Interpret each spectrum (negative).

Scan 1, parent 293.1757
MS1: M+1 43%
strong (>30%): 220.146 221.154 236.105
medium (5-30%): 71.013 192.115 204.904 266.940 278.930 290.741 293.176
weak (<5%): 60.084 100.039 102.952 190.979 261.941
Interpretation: Tentative composition C17H25O4-. The call may need more than this one scan. Retention time: 12.6 min. Energy setting: 35.

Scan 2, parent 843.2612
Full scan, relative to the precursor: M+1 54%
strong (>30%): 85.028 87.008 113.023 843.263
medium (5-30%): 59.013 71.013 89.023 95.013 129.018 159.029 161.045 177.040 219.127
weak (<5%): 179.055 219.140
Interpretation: Small ions: 113.023 C5H5O3-, 95.013 C5H3O2-, 89.023 C3H5O3-, 87.008 C3H3O3-, 85.028 C4H5O2-, 71.013 C3H3O2-, 59.013 C2H3O2-. No confident formula. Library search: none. Retention time: 12.6 min. Energy setting: 35.

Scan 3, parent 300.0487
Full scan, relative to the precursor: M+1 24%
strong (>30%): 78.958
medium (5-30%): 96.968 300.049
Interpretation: Precursor loses C8H13NO5 to 96.968. No confident formula. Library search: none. Retention time: 12.7 min. Energy setting: 35.

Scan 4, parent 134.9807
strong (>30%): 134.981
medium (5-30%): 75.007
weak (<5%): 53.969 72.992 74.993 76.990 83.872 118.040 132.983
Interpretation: No confident formula. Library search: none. The spectrum may be mixed. Retention time: 12.6 min. Energy setting: 35.

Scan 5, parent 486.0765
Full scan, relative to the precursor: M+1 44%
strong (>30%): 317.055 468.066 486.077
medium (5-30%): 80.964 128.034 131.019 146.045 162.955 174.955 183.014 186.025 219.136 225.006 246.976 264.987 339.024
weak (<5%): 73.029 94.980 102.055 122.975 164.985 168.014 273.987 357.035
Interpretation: Small ions: 128.034 C5H6NO3-, 102.055 C4H8NO2-. No confident formula. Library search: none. Retention time: 12.3 min. Energy setting: 35.

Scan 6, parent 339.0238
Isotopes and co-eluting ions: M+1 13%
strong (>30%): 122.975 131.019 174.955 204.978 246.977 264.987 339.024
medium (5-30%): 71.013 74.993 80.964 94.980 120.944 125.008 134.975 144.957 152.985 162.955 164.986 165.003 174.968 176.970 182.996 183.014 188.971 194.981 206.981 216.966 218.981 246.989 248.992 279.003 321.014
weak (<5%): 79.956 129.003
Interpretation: Reads as inorganic or metal-containing ion. Retention time: 12.3 min. Energy setting: 35.

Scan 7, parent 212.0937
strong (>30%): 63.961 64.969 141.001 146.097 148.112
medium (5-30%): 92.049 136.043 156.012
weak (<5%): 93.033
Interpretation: Small ions: 148.112 C10H14N-, 146.097 C10H12N-, 92.049 C6H6N-. No confident formula. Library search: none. The spectrum may be mixed. Retention time: 12.6 min. Energy setting: 35.

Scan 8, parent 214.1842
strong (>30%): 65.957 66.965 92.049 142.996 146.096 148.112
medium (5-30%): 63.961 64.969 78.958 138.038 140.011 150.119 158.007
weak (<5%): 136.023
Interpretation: No confident formula. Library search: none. Retention time: 12.4 min. Energy setting: 35.

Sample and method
Mass spectrometer: Q Exactive
Method: HILIC negative mode DDA
Treatment: 13C7,15N-labelled homarine
Dose: 90 nM
Material: marine particulate matter on filter
Time: 96 hours
Setting: Puget Sound seawater, 8 m depth, summer
Latitude and longitude as deposited: 48.15 N, 123.01 W
Dataset: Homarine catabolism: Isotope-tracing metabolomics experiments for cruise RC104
